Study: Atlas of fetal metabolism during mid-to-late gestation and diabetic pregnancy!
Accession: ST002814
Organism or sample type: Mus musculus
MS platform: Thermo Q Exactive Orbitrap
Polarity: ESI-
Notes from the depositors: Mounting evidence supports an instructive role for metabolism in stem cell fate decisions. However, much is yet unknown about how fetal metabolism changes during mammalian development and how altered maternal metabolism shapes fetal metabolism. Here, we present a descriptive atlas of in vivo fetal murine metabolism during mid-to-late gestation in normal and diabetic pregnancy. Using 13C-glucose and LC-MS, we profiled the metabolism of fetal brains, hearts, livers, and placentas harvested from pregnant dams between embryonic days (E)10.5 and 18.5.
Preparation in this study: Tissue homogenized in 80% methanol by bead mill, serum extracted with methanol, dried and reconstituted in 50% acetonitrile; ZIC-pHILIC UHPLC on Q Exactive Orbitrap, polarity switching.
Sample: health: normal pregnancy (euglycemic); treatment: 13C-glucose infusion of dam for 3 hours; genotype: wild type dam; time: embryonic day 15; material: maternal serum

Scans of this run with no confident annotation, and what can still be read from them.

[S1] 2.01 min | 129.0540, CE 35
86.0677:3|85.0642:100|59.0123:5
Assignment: Likely formula C6H10O3 ([M-H]-, ion C6H9O3-).

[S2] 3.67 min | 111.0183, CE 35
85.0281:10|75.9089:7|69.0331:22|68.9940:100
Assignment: Likely inorganic or metal-containing ion. A better scan would help confirm this. Estimated probability 0.77.

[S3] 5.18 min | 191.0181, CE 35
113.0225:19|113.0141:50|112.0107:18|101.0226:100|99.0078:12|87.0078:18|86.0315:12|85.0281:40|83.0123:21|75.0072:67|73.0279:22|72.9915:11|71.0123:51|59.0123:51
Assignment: Ion formula probably C6H7O7-. A better scan would help confirm this. Some main peaks are unassigned, so the spectrum may be mixed.

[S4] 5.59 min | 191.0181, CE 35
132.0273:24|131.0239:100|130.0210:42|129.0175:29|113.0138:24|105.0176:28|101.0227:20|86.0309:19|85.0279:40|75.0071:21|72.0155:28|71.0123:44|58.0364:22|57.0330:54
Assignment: Ion formula probably C6H7O7-. A better scan would help confirm this. Some main peaks are unassigned, so the spectrum may be mixed.

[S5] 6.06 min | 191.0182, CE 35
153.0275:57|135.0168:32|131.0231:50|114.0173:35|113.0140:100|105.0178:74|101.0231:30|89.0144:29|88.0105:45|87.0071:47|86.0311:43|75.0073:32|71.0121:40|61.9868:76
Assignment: Ion formula probably C6H7O7-. A better scan would help confirm this. Some main peaks are unassigned, so the spectrum may be mixed.

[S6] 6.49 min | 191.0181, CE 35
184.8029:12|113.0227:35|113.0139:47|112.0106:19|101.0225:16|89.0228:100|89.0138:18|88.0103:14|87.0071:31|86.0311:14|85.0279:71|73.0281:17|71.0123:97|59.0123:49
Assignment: Ion formula probably C6H7O7-. A better scan would help confirm this. Some main peaks are unassigned, so the spectrum may be mixed.

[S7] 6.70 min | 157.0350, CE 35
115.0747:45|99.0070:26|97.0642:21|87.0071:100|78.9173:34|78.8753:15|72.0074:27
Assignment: [M-H]- of C4H6N4O3, probably Allantoin, NC(=O)NC1N=C(O)N=C1O. Class: Azoles. A better scan would help confirm this. Estimated probability 0.86.
Ranked candidates for C4H6N4O3 [M-H]-: Allantoin, NC(=O)NC1N=C(O)N=C1O 86%; not listed 14%

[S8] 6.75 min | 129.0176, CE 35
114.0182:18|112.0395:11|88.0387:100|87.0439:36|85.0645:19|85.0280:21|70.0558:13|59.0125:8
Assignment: Mass differences fit CO2 to 85.0280.

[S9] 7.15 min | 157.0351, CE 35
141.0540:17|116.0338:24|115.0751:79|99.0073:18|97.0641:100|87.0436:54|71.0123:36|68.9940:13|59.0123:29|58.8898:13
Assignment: The ion is C4H5N4O3-. A better scan would help confirm this. Some main peaks are unassigned, so the spectrum may be mixed.

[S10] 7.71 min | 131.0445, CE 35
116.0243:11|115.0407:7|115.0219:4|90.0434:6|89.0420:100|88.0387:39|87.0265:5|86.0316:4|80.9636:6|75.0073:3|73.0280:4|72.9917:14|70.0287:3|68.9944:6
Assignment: Mass differences fit HNCO to 88.0387.

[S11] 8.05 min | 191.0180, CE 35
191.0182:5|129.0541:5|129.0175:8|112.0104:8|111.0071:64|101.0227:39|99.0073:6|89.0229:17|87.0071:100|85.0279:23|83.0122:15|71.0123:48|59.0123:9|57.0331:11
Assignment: The ion is C6H7O7-. Some main peaks are unassigned, so the spectrum may be mixed.

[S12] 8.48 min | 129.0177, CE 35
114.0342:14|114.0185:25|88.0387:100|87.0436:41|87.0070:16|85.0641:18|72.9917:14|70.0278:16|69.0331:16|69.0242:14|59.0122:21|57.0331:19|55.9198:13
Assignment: Mass differences fit C2H2O to 87.0070.

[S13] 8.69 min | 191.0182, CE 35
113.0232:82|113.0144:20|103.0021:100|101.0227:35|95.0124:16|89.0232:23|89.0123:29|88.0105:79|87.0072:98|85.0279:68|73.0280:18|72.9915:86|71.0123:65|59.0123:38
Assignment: Ion formula probably C6H7O7-. Some main peaks are unassigned, so the spectrum may be mixed.
